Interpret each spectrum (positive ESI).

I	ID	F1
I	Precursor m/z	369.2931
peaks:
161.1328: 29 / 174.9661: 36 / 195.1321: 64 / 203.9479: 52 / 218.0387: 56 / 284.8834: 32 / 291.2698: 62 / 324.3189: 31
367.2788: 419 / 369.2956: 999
Tentative composition C20H42NaO4+. This ion alone may not settle the call. Observed at 7.4 min.

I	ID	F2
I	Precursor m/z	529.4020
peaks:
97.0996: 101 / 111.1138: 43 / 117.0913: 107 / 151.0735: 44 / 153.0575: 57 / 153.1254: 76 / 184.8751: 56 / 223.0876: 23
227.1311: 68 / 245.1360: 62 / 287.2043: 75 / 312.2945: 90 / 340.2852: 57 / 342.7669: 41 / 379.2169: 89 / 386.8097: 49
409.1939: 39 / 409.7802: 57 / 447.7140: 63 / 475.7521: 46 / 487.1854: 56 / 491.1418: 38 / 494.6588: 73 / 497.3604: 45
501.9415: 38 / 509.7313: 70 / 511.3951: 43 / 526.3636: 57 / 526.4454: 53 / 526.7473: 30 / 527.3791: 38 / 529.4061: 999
Tentative composition C28H58NaO7+. This ion alone may not settle the call. Observed at 7.8 min.

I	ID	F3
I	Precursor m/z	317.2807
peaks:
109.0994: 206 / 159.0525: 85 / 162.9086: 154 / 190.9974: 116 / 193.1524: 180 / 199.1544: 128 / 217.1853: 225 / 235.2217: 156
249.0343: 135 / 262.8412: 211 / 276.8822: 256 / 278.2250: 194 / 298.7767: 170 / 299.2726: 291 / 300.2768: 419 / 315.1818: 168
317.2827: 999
Tentative composition C22H37O+. This scan alone may not settle the call. Much of the strong signal is not assigned to this ion. Observed at 8.3 min.

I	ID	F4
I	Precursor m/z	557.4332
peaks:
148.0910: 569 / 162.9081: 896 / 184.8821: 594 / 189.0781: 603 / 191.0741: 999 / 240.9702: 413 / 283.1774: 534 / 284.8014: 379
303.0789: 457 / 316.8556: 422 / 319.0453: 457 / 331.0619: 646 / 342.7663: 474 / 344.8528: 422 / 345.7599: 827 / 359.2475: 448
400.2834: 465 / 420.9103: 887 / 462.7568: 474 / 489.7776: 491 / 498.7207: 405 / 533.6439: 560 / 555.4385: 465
Tentative composition C30H62NaO7+. This ion alone may not settle the call. Observed at 8.5 min.

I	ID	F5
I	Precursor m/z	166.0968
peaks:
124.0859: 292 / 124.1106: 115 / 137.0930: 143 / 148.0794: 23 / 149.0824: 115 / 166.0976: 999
Likely formula C8H11N3O ([M+H]+, ion C8H12N3O+). This scan alone may not settle the call. (p = 0.77). Observed at 9.0 min.
Assigned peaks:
166.0976: C8H12N3O+ precursor
124.0859: C6H10N3+
Ranked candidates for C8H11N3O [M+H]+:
N-(2,4-diaminophenyl)acetamide, CC(=O)Nc1ccc(N)cc1N: 0.06
CC(=O)Nc1nc(N)ccc1C (in silico): 0.03
CC(=O)Nc1ccc(C)c(N)n1 (in silico): 0.03
CC(=O)Nc1cc(C)cc(N)n1 (in silico): 0.03
other: 0.85

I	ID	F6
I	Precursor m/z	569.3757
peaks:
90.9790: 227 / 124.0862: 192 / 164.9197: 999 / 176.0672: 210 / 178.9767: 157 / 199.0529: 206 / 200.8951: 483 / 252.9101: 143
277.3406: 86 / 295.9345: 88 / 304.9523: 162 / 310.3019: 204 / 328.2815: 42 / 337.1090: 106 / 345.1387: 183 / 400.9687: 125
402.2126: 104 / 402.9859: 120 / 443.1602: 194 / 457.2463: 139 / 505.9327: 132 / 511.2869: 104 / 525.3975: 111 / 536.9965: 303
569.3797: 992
Tentative composition C33H54NaO6+. This ion alone may not settle the call. Much of the strong signal is not assigned to this ion. Observed at 9.8 min.

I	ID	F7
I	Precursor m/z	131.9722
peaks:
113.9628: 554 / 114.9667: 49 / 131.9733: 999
Tentative composition CH3NNaO3S+. (p = 0.52). Observed at 10.0 min.
Assigned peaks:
131.9733: CH3NNaO3S+ precursor
113.9628: CHNNaO2S+
Ranked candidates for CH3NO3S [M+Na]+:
amino(sulfonyl)methanol, NC(O)=S(=O)=O: 0.14
iminomethanesulfonic acid, N=CS(=O)(=O)O: 0.04
other: 0.82

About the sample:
Species: Homo sapiens
Instrument: maXis
Extract: ethanol-water 1:1
Material: facial skin swab
Method: C18 reverse phase, ESI positive, maXis
Clinical group: healthy
Data set: Shiseido skin samples
Keywords: skin, beauty products
